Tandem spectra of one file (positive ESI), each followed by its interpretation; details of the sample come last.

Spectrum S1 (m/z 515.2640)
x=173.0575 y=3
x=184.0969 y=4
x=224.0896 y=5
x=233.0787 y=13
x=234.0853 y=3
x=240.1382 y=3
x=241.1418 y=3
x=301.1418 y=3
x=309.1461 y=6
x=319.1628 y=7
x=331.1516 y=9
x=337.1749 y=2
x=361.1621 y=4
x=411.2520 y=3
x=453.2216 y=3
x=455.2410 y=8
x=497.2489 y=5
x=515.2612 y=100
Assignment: Likely formula C27H40O8 ([M+Na]+, ion C27H40NaO8+). Retention time: 309 s.
Assigned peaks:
- 173.0575: C9H10NaO2+
- 233.0787: C11H14NaO4+
- 241.1418: C11H22NaO4+
- 301.1418: C16H22NaO4+
- 309.1461: C18H22NaO3+
- 331.1516: C17H24NaO5+
- 361.1621: C18H26NaO6+
- 455.2410: C25H36NaO6+
- 515.2612: C27H40NaO8+ (precursor)

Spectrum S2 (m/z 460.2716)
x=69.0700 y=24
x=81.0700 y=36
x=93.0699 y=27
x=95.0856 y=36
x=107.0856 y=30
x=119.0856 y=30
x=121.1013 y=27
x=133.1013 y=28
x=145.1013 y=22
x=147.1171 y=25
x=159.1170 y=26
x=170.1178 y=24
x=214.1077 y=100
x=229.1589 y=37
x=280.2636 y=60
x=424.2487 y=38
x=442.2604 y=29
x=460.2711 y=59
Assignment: Best ion formula, uncertain: C26H38NO6+. This scan alone may not settle the call. Retention time: 323 s.
Assigned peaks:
- 69.0700: C5H9+
- 81.0700: C6H9+
- 93.0699: C7H9+
- 95.0856: C7H11+
- 107.0856: C8H11+
- 119.0856: C9H11+
- 133.1013: C10H13+
- 145.1013: C11H13+
- 147.1171: C11H15+
- 159.1170: C12H15+
- 170.1178: C9H16NO2+
- 214.1077: C10H16NO4+
- 229.1589: C16H21O+
- 280.2636: C18H34NO+
- 424.2487: C26H34NO4+
- 442.2604: C26H36NO5+
- 460.2711: C26H38NO6+ (precursor)

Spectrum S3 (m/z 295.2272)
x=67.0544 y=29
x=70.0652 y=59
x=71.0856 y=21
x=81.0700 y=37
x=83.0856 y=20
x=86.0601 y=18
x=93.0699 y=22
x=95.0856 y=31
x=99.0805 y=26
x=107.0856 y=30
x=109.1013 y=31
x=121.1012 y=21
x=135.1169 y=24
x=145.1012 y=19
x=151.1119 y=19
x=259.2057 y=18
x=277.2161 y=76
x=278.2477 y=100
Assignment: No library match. No confident formula. Neutral losses: H2O to 277.2161, 2 H2O to 259.2057. By mass alone: 151.1119 C10H15O+, 135.1169 C10H15+, 109.1013 C8H13+, 107.0856 C8H11+, 99.0805 C6H11O+, 95.0856 C7H11+, 93.0699 C7H9+, 86.0601 C4H8NO+, 83.0856 C6H11+, 81.0700 C6H9+, 71.0856 C5H11+, 70.0652 C4H8N+, 67.0544 C5H7+. Possible markers: 70.0652 (proline immonium). Retention time: 314 s.

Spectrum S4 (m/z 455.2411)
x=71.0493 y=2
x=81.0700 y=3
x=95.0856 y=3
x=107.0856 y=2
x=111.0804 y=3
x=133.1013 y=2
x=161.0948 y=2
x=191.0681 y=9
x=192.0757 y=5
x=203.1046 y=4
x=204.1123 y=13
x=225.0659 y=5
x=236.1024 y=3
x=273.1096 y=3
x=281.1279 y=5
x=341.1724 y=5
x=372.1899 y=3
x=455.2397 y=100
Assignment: Likely formula C25H36O6 ([M+Na]+, ion C25H36NaO6+). Retention time: 301 s.
Assigned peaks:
- 71.0493: C4H7O+
- 81.0700: C6H9+
- 95.0856: C7H11+
- 107.0856: C8H11+
- 111.0804: C7H11O+
- 133.1013: C10H13+
- 161.0948: C9H14NaO+
- 191.0681: C9H12NaO3+
- 203.1046: C11H16NaO2+
- 273.1096: C14H18NaO4+
- 341.1724: C19H26NaO4+
- 372.1899: C20H29NaO5+•
- 455.2397: C25H36NaO6+ (precursor)

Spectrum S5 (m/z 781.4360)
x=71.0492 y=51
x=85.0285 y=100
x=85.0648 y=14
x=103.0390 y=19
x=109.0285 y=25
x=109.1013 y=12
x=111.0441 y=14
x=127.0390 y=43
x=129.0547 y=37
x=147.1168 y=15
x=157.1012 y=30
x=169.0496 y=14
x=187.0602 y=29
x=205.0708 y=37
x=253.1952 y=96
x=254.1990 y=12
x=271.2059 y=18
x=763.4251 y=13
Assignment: Likely formula C41H64O14 ([M+H]+, ion C41H65O14+). Class: Steroids and steroid derivatives. Retention time: 310 s.
Assigned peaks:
- 71.0492: C4H7O+
- 85.0285: C4H5O2+
- 85.0648: C5H9O+
- 103.0390: C4H7O3+
- 109.0285: C6H5O2+
- 109.1013: C8H13+
- 111.0441: C6H7O2+
- 127.0390: C6H7O3+
- 129.0547: C6H9O3+
- 147.1168: C11H15+
- 157.1012: C12H13+
- 169.0496: C8H9O4+
- 187.0602: C8H11O5+
- 205.0708: C8H13O6+
- 253.1952: C19H25+
- 271.2059: C19H27O+
- 763.4251: C41H63O13+

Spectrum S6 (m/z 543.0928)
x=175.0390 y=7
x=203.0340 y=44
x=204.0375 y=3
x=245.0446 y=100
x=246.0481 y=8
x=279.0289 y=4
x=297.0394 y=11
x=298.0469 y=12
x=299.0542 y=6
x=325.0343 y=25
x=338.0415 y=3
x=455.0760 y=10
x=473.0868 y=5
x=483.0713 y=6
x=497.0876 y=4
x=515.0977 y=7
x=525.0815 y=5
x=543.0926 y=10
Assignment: Likely formula C29H18O11 ([M+H]+, ion C29H19O11+). Retention time: 305 s.
Assigned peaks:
- 175.0390: C10H7O3+
- 203.0340: C11H7O4+
- 245.0446: C13H9O5+
- 297.0394: C16H9O6+
- 298.0469: C16H10O6+•
- 299.0542: C16H11O6+
- 325.0343: C17H9O7+
- 455.0760: C26H15O8+
- 473.0868: C26H17O9+
- 483.0713: C27H15O9+
- 497.0876: C28H17O9+
- 515.0977: C28H19O10+
- 525.0815: C29H17O10+
- 543.0926: C29H19O11+ (precursor)

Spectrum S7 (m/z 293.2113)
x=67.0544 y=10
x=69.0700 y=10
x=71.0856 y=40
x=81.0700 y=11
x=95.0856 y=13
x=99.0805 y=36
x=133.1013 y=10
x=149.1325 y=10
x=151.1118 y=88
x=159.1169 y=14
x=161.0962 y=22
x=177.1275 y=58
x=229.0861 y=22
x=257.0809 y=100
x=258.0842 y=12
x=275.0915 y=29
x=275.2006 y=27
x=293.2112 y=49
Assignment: The ion is C18H29O3+. Retention time: 322 s.
Assigned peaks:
- 67.0544: C5H7+
- 69.0700: C5H9+
- 71.0856: C5H11+
- 81.0700: C6H9+
- 95.0856: C7H11+
- 99.0805: C6H11O+
- 133.1013: C10H13+
- 149.1325: C11H17+
- 151.1118: C10H15O+
- 159.1169: C12H15+
- 161.0962: C11H13O+
- 177.1275: C12H17O+
- 275.2006: C18H27O2+
- 293.2112: C18H29O3+ (precursor)

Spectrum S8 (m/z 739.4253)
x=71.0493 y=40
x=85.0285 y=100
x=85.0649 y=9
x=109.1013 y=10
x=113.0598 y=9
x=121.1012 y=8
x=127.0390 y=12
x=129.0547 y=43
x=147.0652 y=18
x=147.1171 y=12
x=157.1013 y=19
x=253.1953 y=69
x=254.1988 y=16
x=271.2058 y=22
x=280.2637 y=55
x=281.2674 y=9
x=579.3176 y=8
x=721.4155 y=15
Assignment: [M+H]+ of C39H62O13; a weak lead is CC1OC(OC2C(OC3CCC4(C)C(=CCC5C4CCC4(C)C5CC5OC6(CCC(CO)CO6)C(C)C54)C3)OC(CO)C(O)C2O)C(O)C(O)C1O or something close to it. Class: Steroids and steroid derivatives. Retention time: 313 s.
Assigned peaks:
- 71.0493: C4H7O+
- 85.0285: C4H5O2+
- 85.0649: C5H9O+
- 109.1013: C8H13+
- 113.0598: C6H9O2+
- 127.0390: C6H7O3+
- 129.0547: C6H9O3+
- 147.0652: C6H11O4+
- 147.1171: C11H15+
- 157.1013: C12H13+
- 253.1953: C19H25+
- 271.2058: C19H27O+
- 579.3176: C31H47O10+
- 721.4155: C39H61O12+

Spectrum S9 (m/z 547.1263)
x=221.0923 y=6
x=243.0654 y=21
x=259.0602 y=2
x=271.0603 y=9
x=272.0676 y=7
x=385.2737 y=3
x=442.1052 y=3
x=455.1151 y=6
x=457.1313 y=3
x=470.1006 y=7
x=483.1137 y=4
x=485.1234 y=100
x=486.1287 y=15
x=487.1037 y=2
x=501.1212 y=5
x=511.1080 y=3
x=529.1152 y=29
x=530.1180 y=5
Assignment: Likely formula C29H22O11 ([M+H]+, ion C29H23O11+). Retention time: 307 s.
Assigned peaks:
- 243.0654: C14H11O4+
- 271.0603: C15H11O5+
- 485.1234: C28H21O8+
- 529.1152: C29H21O10+

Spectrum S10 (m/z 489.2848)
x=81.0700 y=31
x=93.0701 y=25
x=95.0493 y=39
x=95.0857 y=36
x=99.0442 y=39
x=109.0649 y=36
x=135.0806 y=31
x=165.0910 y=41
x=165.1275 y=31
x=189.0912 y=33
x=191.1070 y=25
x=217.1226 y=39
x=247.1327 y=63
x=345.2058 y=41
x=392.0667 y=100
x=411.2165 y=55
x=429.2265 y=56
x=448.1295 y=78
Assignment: The ion is C28H41O7+. This scan alone may not settle the call. Retention time: 313 s.
Assigned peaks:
- 81.0700: C6H9+
- 93.0701: C7H9+
- 95.0493: C6H7O+
- 95.0857: C7H11+
- 99.0442: C5H7O2+
- 109.0649: C7H9O+
- 135.0806: C9H11O+
- 165.0910: C10H13O2+
- 165.1275: C11H17O+
- 189.0912: C12H13O2+
- 191.1070: C12H15O2+
- 217.1226: C14H17O2+
- 247.1327: C15H19O3+
- 345.2058: C21H29O4+
- 411.2165: C25H31O5+
- 429.2265: C25H33O6+

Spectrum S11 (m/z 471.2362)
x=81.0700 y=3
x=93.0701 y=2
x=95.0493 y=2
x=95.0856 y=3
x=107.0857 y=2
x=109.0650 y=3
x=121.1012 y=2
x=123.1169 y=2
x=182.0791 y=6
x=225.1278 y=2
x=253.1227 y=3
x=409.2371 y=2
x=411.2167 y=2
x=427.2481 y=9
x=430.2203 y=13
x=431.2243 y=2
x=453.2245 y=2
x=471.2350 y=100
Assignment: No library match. No confident formula. Neutral losses: H2O to 453.2245. By mass alone: 123.1169 C9H15+, 109.0650 C7H9O+, 107.0857 C8H11+, 95.0856 C7H11+, 95.0493 C6H7O+, 93.0701 C7H9+, 81.0700 C6H9+. Retention time: 304 s.

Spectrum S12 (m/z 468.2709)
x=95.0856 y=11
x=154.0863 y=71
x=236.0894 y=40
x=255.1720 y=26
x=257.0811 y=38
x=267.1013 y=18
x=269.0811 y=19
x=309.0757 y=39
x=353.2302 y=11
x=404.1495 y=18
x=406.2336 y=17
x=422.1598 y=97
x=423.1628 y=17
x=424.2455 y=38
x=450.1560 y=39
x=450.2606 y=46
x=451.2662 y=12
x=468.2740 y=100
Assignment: Likely formula C26H39NO5 ([M+Na]+, ion C26H39NNaO5+). This scan alone may not settle the call. Retention time: 316 s.
Assigned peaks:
- 95.0856: C7H11+
- 154.0863: C8H12NO2+
- 236.0894: C10H15NNaO4+
- 255.1720: C16H24NaO+
- 257.0811: C15H13O4+
- 353.2302: C18H34NaO5+
- 424.2455: C24H35NNaO4+
- 450.2606: C26H37NNaO4+
- 468.2740: C26H39NNaO5+ (precursor)

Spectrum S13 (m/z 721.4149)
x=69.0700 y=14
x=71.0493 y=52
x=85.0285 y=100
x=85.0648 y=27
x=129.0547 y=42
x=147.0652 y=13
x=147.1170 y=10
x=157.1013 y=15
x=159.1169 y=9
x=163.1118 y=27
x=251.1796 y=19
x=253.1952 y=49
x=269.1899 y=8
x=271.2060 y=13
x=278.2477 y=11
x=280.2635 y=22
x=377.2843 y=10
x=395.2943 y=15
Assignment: Best ion formula, uncertain: C39H61O12+. Class: Steroids and steroid derivatives. Retention time: 320 s.
Assigned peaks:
- 69.0700: C5H9+
- 71.0493: C4H7O+
- 85.0285: C4H5O2+
- 85.0648: C5H9O+
- 129.0547: C6H9O3+
- 147.0652: C6H11O4+
- 147.1170: C11H15+
- 157.1013: C12H13+
- 159.1169: C12H15+
- 163.1118: C11H15O+
- 251.1796: C19H23+
- 253.1952: C19H25+
- 269.1899: C19H25O+
- 271.2060: C19H27O+
- 377.2843: C27H37O+
- 395.2943: C27H39O2+

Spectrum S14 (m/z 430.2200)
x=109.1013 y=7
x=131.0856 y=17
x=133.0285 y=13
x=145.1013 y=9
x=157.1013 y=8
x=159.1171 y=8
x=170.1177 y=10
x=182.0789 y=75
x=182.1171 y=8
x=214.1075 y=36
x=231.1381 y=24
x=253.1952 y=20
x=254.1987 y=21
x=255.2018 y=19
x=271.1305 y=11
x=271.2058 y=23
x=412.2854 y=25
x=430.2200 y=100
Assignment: [M+Na]+ of C22H33NO6; a weak lead is Berkedrimane B, CC(=O)NC(C(=O)OC1CCC(C)(C)C2CC=C3C(=O)OCC3(O)C12C)C(C)C or something close to it. Retention time: 299 s.
Assigned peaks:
- 109.1013: C8H13+
- 131.0856: C10H11+
- 133.0285: C8H5O2+
- 145.1013: C11H13+
- 157.1013: C12H13+
- 159.1171: C12H15+
- 170.1177: C9H16NO2+
- 182.0789: C7H13NNaO3+
- 182.1171: C10H16NO2+
- 214.1075: C10H16NO4+
- 231.1381: C15H19O2+
- 253.1952: C19H25+
- 271.1305: C15H20NaO3+
- 271.2058: C19H27O+
- 430.2200: C22H33NNaO6+ (precursor)
Structure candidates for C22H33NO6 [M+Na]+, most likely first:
- 19% Berkedrimane B, CC(=O)NC(C(=O)OC1CCC(C)(C)C2CC=C3C(=O)OCC3(O)C12C)C(C)C
- 4% Minioluteumide E, CC(=O)NC(C(=O)OC1CC2C(C)(C)CCC(O)C2(C)C2=C1C(=O)OC2)C(C)C
- 3% Minioluteumide D, CC(=O)NC(C(=O)OC1CCC(C)(C)C2CC(O)C3=C(COC3=O)C12C)C(C)C
- 74% not listed

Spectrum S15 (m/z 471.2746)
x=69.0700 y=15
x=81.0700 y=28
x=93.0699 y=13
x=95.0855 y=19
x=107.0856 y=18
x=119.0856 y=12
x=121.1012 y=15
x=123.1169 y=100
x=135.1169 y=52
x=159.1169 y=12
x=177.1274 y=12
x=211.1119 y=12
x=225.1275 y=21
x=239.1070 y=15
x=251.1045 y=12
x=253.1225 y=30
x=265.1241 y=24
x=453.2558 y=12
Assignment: Best ion formula, uncertain: C28H39O6+. Retention time: 311 s.
Assigned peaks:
- 69.0700: C5H9+
- 81.0700: C6H9+
- 93.0699: C7H9+
- 95.0855: C7H11+
- 107.0856: C8H11+
- 119.0856: C9H11+
- 123.1169: C9H15+
- 135.1169: C10H15+
- 159.1169: C12H15+
- 177.1274: C12H17O+
- 211.1119: C15H15O+
- 225.1275: C16H17O+
- 239.1070: C16H15O2+
- 253.1225: C17H17O2+

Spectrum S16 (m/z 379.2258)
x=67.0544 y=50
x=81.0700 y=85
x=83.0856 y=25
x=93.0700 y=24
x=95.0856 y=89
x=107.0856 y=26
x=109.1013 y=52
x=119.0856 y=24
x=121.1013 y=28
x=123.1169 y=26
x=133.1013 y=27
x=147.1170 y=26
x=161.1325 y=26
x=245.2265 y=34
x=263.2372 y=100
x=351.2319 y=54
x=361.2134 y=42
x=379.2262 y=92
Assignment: Best ion formula, uncertain: C25H31O3+. This scan alone may not settle the call. Retention time: 321 s.
Assigned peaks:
- 67.0544: C5H7+
- 81.0700: C6H9+
- 83.0856: C6H11+
- 93.0700: C7H9+
- 95.0856: C7H11+
- 107.0856: C8H11+
- 109.1013: C8H13+
- 119.0856: C9H11+
- 123.1169: C9H15+
- 133.1013: C10H13+
- 147.1170: C11H15+
- 161.1325: C12H17+
- 351.2319: C24H31O2+
- 379.2262: C25H31O3+ (precursor)
Structure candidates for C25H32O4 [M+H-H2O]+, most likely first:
- 19% Melengestrol acetate, C=C1CC2C3C=C(C)C4=CC(=O)CCC4(C)C3CCC2(C)C1(OC(C)=O)C(C)=O
- 81% not listed

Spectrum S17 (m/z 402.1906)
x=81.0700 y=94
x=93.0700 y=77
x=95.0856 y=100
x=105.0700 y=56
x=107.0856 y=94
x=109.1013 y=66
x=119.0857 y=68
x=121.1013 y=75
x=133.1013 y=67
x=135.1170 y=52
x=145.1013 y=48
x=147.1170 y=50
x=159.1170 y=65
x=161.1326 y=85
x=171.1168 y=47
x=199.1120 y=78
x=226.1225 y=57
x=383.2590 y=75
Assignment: Best ion formula, uncertain: C22H28NO6+. This scan alone may not settle the call. Retention time: 320 s.
Assigned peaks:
- 81.0700: C6H9+
- 93.0700: C7H9+
- 95.0856: C7H11+
- 105.0700: C8H9+
- 107.0856: C8H11+
- 109.1013: C8H13+
- 119.0857: C9H11+
- 133.1013: C10H13+
- 135.1170: C10H15+
- 145.1013: C11H13+
- 147.1170: C11H15+
- 159.1170: C12H15+
- 161.1326: C12H17+
- 171.1168: C13H15+
- 199.1120: C14H15O+
- 226.1225: C15H16NO+
Structure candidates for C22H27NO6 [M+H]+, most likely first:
- 20% Lucilactaene, CC=C(C=C(C)C=CC=CC=C(C)C(=O)C1C(O)=NC2(O)CCOC12)C(=O)OC
- 9% CC=C(C=C(C)C=CC=CC=C(C)C(=O)C12OC1C(CCO)NC2=O)C(=O)OC
- 71% not listed

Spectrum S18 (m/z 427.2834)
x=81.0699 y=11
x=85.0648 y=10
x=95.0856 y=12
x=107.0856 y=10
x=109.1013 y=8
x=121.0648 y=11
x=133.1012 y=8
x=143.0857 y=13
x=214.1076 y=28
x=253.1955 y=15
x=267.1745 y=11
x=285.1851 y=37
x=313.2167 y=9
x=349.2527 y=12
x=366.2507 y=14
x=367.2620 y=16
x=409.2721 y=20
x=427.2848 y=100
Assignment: The ion is C27H39O4+. This scan alone may not settle the call. Retention time: 324 s.
Assigned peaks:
- 81.0699: C6H9+
- 85.0648: C5H9O+
- 95.0856: C7H11+
- 107.0856: C8H11+
- 109.1013: C8H13+
- 121.0648: C8H9O+
- 133.1012: C10H13+
- 143.0857: C11H11+
- 253.1955: C19H25+
- 267.1745: C19H23O+
- 285.1851: C19H25O2+
- 313.2167: C21H29O2+
- 349.2527: C25H33O+
- 367.2620: C25H35O2+
- 427.2848: C27H39O4+ (precursor)

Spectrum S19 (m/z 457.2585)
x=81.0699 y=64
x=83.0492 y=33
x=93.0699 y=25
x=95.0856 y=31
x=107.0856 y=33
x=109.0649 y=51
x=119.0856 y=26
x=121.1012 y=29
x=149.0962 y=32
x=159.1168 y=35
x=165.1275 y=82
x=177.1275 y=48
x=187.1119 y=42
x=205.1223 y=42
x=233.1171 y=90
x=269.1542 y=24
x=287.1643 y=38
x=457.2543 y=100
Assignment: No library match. Formula candidates: C27H37O6+, score 0.85. If C27H37O6+: fragment formulas: 287.1643 C18H23O3+, 269.1542 C18H21O2+, 233.1171 C14H17O3+, 205.1223 C13H17O2+, 187.1119 C13H15O+, 177.1275 C12H17O+, 165.1275 C11H17O+, 159.1168 C12H15+, 149.0962 C10H13O+, 119.0856 C9H11+, 109.0649 C7H9O+, 107.0856 C8H11+, 95.0856 C7H11+, 93.0699 C7H9+, 83.0492 C5H7O+, 81.0699 C6H9+. Retention time: 312 s.

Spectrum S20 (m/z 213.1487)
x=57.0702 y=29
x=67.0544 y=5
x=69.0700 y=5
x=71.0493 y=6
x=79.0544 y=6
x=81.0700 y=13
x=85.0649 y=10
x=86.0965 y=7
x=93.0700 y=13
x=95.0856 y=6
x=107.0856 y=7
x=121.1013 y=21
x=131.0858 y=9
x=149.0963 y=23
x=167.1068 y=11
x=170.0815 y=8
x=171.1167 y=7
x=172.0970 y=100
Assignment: Likely formula C12H20O3 ([M+H]+, ion C12H21O3+). Retention time: 301 s.
Assigned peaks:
- 57.0702: C4H9+
- 67.0544: C5H7+
- 69.0700: C5H9+
- 71.0493: C4H7O+
- 79.0544: C6H7+
- 81.0700: C6H9+
- 85.0649: C5H9O+
- 93.0700: C7H9+
- 95.0856: C7H11+
- 107.0856: C8H11+
- 131.0858: C10H11+
- 149.0963: C10H13O+
- 167.1068: C10H15O2+

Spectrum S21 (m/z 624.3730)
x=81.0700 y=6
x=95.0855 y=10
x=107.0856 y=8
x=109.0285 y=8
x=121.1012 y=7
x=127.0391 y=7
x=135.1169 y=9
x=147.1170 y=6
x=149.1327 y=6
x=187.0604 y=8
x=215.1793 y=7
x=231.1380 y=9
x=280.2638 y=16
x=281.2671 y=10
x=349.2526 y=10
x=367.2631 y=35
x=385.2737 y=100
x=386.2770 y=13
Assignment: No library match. No confident formula. By mass alone: 149.1327 C11H17+, 147.1170 C11H15+, 135.1169 C10H15+, 127.0391 C6H7O3+, 109.0285 C6H5O2+, 107.0856 C8H11+, 95.0855 C7H11+, 81.0700 C6H9+. Retention time: 318 s.

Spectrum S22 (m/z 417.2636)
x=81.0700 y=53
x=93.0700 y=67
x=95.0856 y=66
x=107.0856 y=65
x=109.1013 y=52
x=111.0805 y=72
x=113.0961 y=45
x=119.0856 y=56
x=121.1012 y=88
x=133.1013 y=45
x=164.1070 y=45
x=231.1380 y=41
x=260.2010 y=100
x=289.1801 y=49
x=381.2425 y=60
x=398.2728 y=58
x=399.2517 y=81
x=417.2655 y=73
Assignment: The ion is C25H37O5+. Retention time: 322 s.
Assigned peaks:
- 81.0700: C6H9+
- 93.0700: C7H9+
- 95.0856: C7H11+
- 107.0856: C8H11+
- 109.1013: C8H13+
- 111.0805: C7H11O+
- 113.0961: C7H13O+
- 119.0856: C9H11+
- 133.1013: C10H13+
- 231.1380: C15H19O2+
- 289.1801: C18H25O3+
- 381.2425: C25H33O3+
- 399.2517: C25H35O4+
- 417.2655: C25H37O5+ (precursor)

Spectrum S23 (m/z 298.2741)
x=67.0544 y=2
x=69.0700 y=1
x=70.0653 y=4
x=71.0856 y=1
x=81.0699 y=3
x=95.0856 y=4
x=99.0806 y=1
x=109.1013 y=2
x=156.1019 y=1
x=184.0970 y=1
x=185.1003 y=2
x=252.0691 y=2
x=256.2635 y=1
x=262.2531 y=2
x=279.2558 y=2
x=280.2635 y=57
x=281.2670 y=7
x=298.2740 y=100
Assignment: Tentatively the lipid SPB 18:2;O2 (C18H35NO2, [M+H]+). Retention time: 319 s.
Assigned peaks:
- 70.0653: C4H8N+
- 81.0699: C6H9+
- 95.0856: C7H11+
- 262.2531: C18H32N+
- 280.2635: C18H34NO+
- 298.2740: C18H36NO2+ (precursor)

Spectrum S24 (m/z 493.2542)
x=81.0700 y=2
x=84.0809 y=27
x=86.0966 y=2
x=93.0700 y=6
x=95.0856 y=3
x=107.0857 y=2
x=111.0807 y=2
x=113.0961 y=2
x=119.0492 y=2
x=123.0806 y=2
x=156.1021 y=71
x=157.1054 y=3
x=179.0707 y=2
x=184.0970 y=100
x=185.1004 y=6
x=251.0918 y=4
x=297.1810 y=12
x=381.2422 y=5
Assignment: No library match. Formula candidates: C25H37N2O8+, score 0.46. By mass alone: 156.1021 C8H14NO2+, 93.0700 C7H9+, 84.0809 C5H10N+. Possible markers: 84.0809 (lysine or pipecolate immonium). Retention time: 299 s.

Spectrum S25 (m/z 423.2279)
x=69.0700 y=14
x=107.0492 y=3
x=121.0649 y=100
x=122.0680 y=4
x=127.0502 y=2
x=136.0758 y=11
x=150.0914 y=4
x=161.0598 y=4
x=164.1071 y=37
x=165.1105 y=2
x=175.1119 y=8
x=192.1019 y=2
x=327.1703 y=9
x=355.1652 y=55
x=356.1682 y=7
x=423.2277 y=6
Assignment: [M+H]+ of C25H30N2O4; probably Alternarizine B, COc1ccc(CC2C(=O)NC(Cc3ccc(OCC=C(C)C)cc3)C(=O)N2C)cc1 or a near isomer. Class: Carboxylic acids and derivatives. Retention time: 323 s.
Assigned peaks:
- 69.0700: C5H9+
- 121.0649: C8H9O+
- 136.0758: C8H10NO+
- 150.0914: C9H12NO+
- 161.0598: C10H9O2+
- 164.1071: C10H14NO+
- 175.1119: C12H15O+
- 327.1703: C19H23N2O3+
- 355.1652: C20H23N2O4+
- 423.2277: C25H31N2O4+ (precursor)
Structure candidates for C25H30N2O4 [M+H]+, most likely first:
- 74% Alternarizine B, COc1ccc(CC2C(=O)NC(Cc3ccc(OCC=C(C)C)cc3)C(=O)N2C)cc1
- 26% not listed

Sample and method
Sample origin: Alternaria
Acquired on: Q Exactive
Preparation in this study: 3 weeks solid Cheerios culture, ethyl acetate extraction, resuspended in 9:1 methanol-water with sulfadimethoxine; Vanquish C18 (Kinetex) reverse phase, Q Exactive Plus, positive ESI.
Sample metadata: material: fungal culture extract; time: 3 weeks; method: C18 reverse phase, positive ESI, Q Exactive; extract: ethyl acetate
Data set: Chemical and Genetic Fungal Diversity
